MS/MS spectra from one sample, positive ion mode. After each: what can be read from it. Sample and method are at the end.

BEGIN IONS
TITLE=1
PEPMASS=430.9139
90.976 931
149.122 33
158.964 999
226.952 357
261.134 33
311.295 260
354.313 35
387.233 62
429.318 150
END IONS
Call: Reads as salt cluster ion (C6H6O12Na7+). Confidence 0.84. tR 722 s.

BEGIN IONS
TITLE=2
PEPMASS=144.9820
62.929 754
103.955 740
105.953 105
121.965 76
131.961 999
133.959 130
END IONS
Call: Likely inorganic or metal-containing ion. Confidence 0.80. tR 663 s.

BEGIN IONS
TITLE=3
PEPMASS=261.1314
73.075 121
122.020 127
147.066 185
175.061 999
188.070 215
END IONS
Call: Small ions: 73.075 C3H9N2+. tR 615 s.

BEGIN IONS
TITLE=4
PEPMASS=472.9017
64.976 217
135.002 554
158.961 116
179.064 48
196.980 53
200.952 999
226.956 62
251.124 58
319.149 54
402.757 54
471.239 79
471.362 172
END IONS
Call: Likely inorganic or metal-containing ion. Confidence 0.80. tR 731 s.

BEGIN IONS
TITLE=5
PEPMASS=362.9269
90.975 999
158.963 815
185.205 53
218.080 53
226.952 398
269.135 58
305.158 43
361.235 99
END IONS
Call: Likely inorganic or metal-containing ion. Confidence 0.80. tR 699 s.

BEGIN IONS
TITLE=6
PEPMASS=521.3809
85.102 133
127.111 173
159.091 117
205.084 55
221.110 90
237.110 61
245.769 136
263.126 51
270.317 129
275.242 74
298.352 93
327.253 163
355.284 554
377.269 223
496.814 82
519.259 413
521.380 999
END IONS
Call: Best ion formula, uncertain: C29H54NaO6+. tR 642 s.

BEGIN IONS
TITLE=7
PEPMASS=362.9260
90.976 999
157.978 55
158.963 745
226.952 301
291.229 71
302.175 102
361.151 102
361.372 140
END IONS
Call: Likely inorganic or metal-containing ion. Confidence 0.80. tR 638 s.

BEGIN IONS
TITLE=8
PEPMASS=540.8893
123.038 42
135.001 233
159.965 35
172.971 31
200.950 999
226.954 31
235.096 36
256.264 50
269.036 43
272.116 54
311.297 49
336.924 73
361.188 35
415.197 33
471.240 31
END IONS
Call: Likely inorganic or metal-containing ion. Confidence 0.80. tR 701 s.

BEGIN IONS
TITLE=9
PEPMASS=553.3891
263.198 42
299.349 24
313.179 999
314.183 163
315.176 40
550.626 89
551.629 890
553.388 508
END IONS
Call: Best ion formula, uncertain: C30H58NaO5S+. tR 641 s.

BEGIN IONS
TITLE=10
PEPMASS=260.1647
90.975 20
120.101 47 C5H14NO2+
149.130 19
159.068 31 C10H9NO+•
161.085 34
175.063 283 C10H9NO2+•
188.070 32 C11H10NO2+ (C5H12 lost)
260.165 999 C16H22NO2+ precursor
END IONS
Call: Likely 2-heptyl-3-hydroxy-4(1H)-Quinolone, CCCCCCCc1nc2ccccc2c(O)c1O or a close isomer (C16H21NO2, [M+H]+). Likely class: Quinolines and derivatives. Confidence 0.72. tR 636 s.
Chance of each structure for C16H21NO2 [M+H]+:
  50% 2-heptyl-3-hydroxy-4(1H)-Quinolone, CCCCCCCc1nc2ccccc2c(O)c1O
  50% not listed

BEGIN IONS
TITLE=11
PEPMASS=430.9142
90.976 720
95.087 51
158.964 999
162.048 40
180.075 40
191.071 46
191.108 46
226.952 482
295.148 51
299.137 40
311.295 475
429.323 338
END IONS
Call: Reads as salt cluster ion (C6H6O12Na7+). Confidence 0.84. tR 654 s.

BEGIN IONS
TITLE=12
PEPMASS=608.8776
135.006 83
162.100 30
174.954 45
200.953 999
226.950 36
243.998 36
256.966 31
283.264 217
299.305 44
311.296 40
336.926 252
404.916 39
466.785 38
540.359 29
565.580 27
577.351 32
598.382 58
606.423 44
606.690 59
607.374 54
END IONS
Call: Likely inorganic or metal-containing ion. Confidence 0.80. tR 685 s.

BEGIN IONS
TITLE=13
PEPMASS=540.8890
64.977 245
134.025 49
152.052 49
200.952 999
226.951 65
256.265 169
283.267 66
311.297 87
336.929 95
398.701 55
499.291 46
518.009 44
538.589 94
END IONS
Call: Likely inorganic or metal-containing ion. Confidence 0.80. tR 590 s.

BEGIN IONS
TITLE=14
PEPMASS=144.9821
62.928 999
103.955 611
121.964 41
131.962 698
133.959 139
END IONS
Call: Likely inorganic or metal-containing ion. Confidence 0.80. tR 720 s.

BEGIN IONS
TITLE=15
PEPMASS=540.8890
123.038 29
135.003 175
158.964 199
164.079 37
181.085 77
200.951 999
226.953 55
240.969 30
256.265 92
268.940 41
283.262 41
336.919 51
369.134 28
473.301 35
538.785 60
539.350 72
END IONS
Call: Likely inorganic or metal-containing ion. Confidence 0.80. tR 736 s.

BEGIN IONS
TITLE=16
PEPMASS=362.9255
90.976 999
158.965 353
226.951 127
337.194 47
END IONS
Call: Reads as salt cluster ion (C5H5O10Na6+). Confidence 0.94. tR 593 s.

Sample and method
Organism: Pseudomonas aeruginosa
Acquired on: impact HD
Preparation in this study: Static 48 h culture at 37 C in SCFM2; extracted with ethyl acetate:methanol, resuspended in methanol; Kinetex C18 UPLC, 9 min water-acetonitrile gradient, Bruker maXis II qTOF, positive ESI data-dependent MS/MS.
Study design: Seven Pseudomonas aeruginosa strains (two lab strains and five cystic fibrosis clinical isolates) were grown in dialyzed mucin artificial sputum medium (SCFM2) and profiled by LC-MS/MS. The aim was to compare secondary metabolite production across strains, such as acyl putrescines, rhamnolipids and phenazines.
Medium: dialyzed bovine submaxillary mucin SCFM2 artificial sputum medium
Strain: nmFLRO1
Extract: ethyl acetate:methanol 1:1
Origin: cystic fibrosis clinical isolate
Time: 48 h
Title: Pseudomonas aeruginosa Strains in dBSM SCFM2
